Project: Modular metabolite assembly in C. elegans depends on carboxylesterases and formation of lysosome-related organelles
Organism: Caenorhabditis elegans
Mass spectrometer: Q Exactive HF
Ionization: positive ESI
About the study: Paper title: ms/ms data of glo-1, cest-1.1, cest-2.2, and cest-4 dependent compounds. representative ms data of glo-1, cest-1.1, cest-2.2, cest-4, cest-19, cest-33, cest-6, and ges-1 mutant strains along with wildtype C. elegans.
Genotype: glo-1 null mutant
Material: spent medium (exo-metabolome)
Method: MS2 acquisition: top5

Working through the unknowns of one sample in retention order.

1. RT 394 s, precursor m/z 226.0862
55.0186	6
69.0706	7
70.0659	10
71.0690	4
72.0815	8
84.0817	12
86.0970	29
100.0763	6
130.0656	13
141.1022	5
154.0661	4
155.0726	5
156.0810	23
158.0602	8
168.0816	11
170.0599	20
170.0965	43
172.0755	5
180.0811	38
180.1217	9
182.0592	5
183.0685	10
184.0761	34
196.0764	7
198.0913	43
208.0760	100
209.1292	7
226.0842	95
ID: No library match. Formula: undetermined. Neutral losses: H2O to 208.0760, CO to 198.0913, C2H2O to 184.0761, CH2O2 to 180.0811. Low-mass fragments fit 156.0810 C11H10N+, 130.0656 C9H8N+, 100.0763 C5H10NO+, 86.0970 C5H12N+, 72.0815 C4H10N+, 70.0659 C4H8N+, 69.0706 C5H9+, 55.0186 C3H3O+.

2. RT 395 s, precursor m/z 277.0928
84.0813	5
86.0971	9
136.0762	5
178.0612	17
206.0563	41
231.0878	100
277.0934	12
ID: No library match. Formula: undetermined. Neutral losses: CH2O2 to 231.0878. Low-mass fragments fit 86.0971 C5H12N+.

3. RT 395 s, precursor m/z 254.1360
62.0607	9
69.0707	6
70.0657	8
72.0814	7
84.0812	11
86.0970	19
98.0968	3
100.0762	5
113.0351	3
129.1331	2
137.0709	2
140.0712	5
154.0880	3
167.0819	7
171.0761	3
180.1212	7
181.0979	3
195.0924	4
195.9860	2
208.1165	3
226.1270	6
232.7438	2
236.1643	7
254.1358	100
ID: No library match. Formula: undetermined. Low-mass fragments fit 100.0762 C5H10NO+, 98.0968 C6H12N+, 86.0970 C5H12N+, 84.0812 C5H10N+, 72.0814 C4H10N+, 70.0657 C4H8N+, 62.0607 C2H8NO+.
